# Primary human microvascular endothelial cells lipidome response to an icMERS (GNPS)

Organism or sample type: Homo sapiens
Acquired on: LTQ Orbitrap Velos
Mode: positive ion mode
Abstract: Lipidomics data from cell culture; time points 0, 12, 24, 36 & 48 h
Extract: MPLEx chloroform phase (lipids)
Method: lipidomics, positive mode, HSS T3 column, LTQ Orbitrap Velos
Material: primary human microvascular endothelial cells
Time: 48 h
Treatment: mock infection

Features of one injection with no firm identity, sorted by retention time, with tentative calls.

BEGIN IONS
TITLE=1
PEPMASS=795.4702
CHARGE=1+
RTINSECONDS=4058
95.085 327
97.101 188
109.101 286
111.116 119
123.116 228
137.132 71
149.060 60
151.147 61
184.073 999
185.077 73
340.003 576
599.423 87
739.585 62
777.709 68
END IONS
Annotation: Low-mass fragments fit 151.147 C11H19+, 137.132 C10H17+, 123.116 C9H15+, 111.116 C8H15+, 109.101 C8H13+, 97.101 C7H13+, 95.085 C7H11+.

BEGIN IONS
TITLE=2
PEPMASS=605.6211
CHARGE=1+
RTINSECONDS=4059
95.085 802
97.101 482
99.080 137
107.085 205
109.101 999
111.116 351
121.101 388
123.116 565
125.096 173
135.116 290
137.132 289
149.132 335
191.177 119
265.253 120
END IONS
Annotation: Likely formula C41H80O2 ([M+H]+, ion C41H81O2+).
Peak formulas, by exact mass: m/z 149.132 C11H17+; m/z 137.132 C10H17+; m/z 135.116 C10H15+; m/z 125.096 C8H13O+; m/z 123.116 C9H15+; m/z 121.101 C9H13+; m/z 111.116 C8H15+; m/z 109.101 C8H13+; m/z 107.085 C8H11+; m/z 99.080 C6H11O+; m/z 97.101 C7H13+; m/z 95.085 C7H11+

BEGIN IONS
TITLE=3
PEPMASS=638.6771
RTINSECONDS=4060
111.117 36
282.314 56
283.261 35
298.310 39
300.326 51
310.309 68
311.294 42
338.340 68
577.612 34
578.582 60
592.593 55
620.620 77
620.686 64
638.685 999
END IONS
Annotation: Low-mass fragments fit 111.117 C8H15+.

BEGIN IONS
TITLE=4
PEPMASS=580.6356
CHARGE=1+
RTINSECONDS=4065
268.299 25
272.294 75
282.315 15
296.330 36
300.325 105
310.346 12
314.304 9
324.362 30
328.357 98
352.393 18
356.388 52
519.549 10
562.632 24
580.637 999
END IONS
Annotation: Likely formula C39H81NO ([M+H]+, ion C39H82NO+).
Peak formulas, by exact mass: m/z 580.637 C39H82NO+ (precursor); m/z 356.388 C23H50NO+; m/z 352.393 C24H50N+; m/z 328.357 C21H46NO+; m/z 324.362 C22H46N+; m/z 310.346 C21H44N+; m/z 300.325 C19H42NO+; m/z 296.330 C20H42N+; m/z 282.315 C19H40N+; m/z 272.294 C17H38NO+; m/z 268.299 C18H38N+

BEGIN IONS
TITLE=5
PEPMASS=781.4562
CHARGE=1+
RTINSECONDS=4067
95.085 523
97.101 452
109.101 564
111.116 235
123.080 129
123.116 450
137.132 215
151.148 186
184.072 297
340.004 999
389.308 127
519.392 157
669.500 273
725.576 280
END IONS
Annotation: Low-mass fragments fit 151.148 C11H19+, 137.132 C10H17+, 123.116 C9H15+, 123.080 C8H11O+, 111.116 C8H15+, 109.101 C8H13+, 97.101 C7H13+, 95.085 C7H11+.

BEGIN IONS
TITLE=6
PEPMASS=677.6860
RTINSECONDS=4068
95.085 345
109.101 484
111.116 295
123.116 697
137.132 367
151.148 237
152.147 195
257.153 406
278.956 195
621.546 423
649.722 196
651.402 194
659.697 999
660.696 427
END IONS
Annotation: Best ion formula, uncertain: C44H89N2O2+. This scan alone may not settle the call.

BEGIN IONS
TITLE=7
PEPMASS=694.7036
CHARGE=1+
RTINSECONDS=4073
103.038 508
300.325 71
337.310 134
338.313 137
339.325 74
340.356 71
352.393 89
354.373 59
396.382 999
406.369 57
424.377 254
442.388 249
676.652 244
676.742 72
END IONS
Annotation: Tentatively the lipid Cer 45:0;O2 (C45H91NO3, [M+H]+).
Peak formulas, by exact mass: m/z 396.382 C25H50NO2+; m/z 354.373 C23H48NO+; m/z 352.393 C24H50N+; m/z 340.356 C22H46NO+; m/z 339.325 C22H43O2+; m/z 337.310 C22H41O2+; m/z 300.325 C19H42NO+; m/z 103.038 C4H7O3+

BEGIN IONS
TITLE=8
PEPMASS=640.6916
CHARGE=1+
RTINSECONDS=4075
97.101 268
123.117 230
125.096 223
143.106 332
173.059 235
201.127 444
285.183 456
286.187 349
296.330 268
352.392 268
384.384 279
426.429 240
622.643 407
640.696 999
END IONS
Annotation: Likely inorganic or metal-containing ion. This scan alone may not settle the call.
